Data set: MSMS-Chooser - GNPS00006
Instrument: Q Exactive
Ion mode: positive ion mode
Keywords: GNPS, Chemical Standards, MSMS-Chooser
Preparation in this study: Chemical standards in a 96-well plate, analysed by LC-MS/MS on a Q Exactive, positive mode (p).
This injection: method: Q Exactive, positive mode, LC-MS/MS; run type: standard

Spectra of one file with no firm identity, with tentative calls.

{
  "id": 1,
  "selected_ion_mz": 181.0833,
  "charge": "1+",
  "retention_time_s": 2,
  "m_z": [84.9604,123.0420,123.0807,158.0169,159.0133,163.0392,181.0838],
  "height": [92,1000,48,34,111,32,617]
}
Ion formula probably C8H14NaO3+.
Possible structures for C8H14O3 [M+Na]+ (probability): 1-hydroxypropyl 2-methylbut-2-enoate, CC=C(C)C(=O)OC(O)CC 27% | 4-hydroxy-4-methylheptane-2,6-dione, CC(=O)CC(C)(O)CC(C)=O 9% | 1-hydroxypropyl 3-methylbut-2-enoate, CCC(O)OC(=O)C=C(C)C 7% | 6-hydroxy-6-methylheptane-2,4-dione, CC(=O)CC(=O)CC(C)(C)O 6% | other 51%
Assigned peaks: 123.0420: C5H8NaO2+ loss of C3H6O | 123.0807: C8H11O+ loss of H3NaO2 | 181.0838: C8H14NaO3+ precursor

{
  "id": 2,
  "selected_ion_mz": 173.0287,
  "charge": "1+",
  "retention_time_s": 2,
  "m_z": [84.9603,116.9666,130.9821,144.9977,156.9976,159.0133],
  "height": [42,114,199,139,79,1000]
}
Probably not a sample metabolite as such: magnesium adduct ion, MgC4H6N4ONa+.

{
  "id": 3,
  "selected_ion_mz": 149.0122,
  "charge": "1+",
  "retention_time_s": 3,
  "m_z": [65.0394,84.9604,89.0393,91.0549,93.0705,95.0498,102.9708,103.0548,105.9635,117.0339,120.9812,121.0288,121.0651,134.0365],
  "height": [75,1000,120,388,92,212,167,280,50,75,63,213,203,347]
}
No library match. No formula scored well. Mass differences fit C2H6O to 102.9708.

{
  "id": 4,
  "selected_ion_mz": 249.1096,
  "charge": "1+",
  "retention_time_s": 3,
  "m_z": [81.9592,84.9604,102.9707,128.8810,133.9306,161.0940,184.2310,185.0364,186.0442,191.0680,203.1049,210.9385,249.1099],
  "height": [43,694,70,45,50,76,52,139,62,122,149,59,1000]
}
Ion formula probably C12H18NaO4+. This scan alone may not settle the call.

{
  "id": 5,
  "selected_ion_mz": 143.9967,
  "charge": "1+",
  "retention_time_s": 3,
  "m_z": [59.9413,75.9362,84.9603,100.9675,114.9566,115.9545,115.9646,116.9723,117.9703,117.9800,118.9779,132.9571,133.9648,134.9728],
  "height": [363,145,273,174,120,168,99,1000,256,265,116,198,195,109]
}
Likely inorganic or metal-containing ion.

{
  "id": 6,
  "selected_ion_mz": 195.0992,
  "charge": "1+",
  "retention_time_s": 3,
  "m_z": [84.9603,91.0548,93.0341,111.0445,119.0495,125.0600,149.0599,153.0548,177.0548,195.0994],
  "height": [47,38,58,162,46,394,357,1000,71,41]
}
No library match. No formula scored well. Fragments with one fitting formula: 125.0600 C7H9O2+.

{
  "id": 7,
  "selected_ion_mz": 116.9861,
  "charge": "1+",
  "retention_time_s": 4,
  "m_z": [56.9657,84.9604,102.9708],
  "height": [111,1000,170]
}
Likely inorganic or metal-containing ion.

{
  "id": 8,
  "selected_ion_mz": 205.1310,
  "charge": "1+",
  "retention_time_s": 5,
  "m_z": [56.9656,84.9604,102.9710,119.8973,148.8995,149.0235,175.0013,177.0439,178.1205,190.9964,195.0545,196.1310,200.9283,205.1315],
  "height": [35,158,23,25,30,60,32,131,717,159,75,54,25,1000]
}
Ion formula probably C10H18N2NaO+.
Assigned peaks: 178.1205: C9H17NNaO+ loss of HCN | 205.1315: C10H18N2NaO+ precursor

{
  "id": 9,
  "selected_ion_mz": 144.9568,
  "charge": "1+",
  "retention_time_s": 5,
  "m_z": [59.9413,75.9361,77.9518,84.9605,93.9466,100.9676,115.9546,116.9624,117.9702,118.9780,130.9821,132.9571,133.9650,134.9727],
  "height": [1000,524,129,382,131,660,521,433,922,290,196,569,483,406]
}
Likely inorganic or metal-containing ion.

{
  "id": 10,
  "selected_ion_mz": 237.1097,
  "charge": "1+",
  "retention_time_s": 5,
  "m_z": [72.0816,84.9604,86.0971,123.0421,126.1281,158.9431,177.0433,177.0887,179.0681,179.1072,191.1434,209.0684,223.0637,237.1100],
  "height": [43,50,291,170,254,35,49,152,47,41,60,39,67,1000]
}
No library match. No formula scored well. Mass differences fit C2H4O2 to 177.0887.

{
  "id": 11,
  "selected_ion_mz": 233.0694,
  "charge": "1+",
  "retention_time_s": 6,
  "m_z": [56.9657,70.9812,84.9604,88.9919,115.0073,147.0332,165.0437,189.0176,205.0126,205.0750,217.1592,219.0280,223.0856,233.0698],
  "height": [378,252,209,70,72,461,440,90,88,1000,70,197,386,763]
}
Probably not a sample metabolite as such: calcium adduct ion, CaC8H17O5+.

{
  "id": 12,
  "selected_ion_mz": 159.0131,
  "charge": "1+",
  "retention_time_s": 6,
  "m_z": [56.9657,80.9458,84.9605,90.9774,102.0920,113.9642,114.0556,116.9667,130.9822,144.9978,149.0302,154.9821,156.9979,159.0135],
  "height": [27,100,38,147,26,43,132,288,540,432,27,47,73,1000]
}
Likely inorganic or metal-containing ion.

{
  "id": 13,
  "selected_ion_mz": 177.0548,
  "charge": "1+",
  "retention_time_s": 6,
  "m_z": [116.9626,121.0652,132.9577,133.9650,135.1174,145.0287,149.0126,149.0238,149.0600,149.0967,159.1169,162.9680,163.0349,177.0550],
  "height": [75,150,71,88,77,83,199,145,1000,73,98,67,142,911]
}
Ion formula probably C10H9O3+.
Assigned peaks: 121.0652: C8H9O+ loss of C2O2 | 145.0287: C9H5O2+ loss of CH4O | 149.0238: C8H5O3+ loss of C2H4 | 149.0600: C9H9O2+ loss of CO | 177.0550: C10H9O3+ precursor

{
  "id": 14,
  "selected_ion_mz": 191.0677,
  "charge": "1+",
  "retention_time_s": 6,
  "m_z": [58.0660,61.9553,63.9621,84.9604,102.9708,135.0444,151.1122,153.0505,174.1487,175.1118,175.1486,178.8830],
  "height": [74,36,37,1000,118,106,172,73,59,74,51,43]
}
Composition C9H12NaO3+; not identified further. Another ion of the same compound would help confirm this. Much of the strong signal is not assigned to this ion.

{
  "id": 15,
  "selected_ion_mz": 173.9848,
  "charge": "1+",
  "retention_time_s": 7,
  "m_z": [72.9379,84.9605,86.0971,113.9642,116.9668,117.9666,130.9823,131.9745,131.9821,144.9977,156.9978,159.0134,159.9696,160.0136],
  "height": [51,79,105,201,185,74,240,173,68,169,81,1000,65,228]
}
Likely inorganic or metal-containing ion.

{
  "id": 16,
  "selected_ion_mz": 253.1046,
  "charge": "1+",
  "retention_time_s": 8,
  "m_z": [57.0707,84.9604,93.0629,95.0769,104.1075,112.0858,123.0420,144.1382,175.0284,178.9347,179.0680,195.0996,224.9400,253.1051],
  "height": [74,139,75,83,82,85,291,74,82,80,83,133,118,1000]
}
Ion formula probably C11H18NaO5+. This spectrum alone may not be enough to confirm it.

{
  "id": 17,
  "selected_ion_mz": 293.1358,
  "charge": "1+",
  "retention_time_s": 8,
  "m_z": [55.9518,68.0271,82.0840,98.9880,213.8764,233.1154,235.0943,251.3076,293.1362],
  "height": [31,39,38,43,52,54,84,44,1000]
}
Ion formula probably C14H22NaO5+.

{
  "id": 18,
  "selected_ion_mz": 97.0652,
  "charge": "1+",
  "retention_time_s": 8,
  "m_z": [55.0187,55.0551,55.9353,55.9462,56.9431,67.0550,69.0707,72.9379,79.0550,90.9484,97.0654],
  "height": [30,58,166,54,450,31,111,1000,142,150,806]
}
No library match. No formula scored well. Mass differences fit H2O to 79.0550, CO to 69.0707.

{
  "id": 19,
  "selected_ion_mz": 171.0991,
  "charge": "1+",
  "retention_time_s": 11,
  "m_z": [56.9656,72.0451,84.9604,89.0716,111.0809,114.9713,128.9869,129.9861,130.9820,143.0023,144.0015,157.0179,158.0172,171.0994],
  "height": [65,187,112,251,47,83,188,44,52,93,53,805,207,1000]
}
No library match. No formula scored well.

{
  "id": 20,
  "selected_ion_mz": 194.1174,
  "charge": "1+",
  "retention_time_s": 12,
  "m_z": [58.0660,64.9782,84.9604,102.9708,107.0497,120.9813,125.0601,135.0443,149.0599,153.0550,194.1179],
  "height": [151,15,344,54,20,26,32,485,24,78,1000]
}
[M]+ of C11H16NO2; best candidate, uncertain: (4-carboxyphenyl)methyl-trimethylazanium, C[N+](C)(C)Cc1ccc(C(=O)O)cc1.
Possible structures for C11H16NO2 [M]+ (probability): (4-carboxyphenyl)methyl-trimethylazanium, C[N+](C)(C)Cc1ccc(C(=O)O)cc1 52% | (3-carboxyphenyl)methyl-trimethylazanium, C[N+](C)(C)Cc1cccc(C(=O)O)c1 5% | other 43%
Assigned peaks: 58.0660: C3H8N+ loss of C8H8O2 | 107.0497: C7H7O+ loss of C4H9NO | 125.0601: C7H9O2+ loss of C4H7N | 135.0443: C8H7O2+ loss of C3H9N | 149.0599: C9H9O2+ loss of C2H7N | 194.1179: C11H16NO2+ precursor

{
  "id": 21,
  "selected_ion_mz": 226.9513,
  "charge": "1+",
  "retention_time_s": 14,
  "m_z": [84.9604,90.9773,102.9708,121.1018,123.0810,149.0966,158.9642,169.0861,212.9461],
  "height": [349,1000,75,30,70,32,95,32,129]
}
Likely inorganic or metal-containing ion.

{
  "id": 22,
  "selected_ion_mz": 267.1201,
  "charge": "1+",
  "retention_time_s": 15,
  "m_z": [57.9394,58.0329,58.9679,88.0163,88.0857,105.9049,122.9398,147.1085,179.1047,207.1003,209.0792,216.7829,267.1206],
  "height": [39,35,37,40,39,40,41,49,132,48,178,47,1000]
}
Ion formula probably C12H20NaO5+. Another ion of the same compound would help confirm this.
Assigned peaks: 179.1047: C9H16NaO2+ loss of C3H4O3 | 207.1003: C10H16NaO3+ loss of C2H4O2 | 209.0792: C9H14NaO4+ loss of C3H6O | 267.1206: C12H20NaO5+ precursor
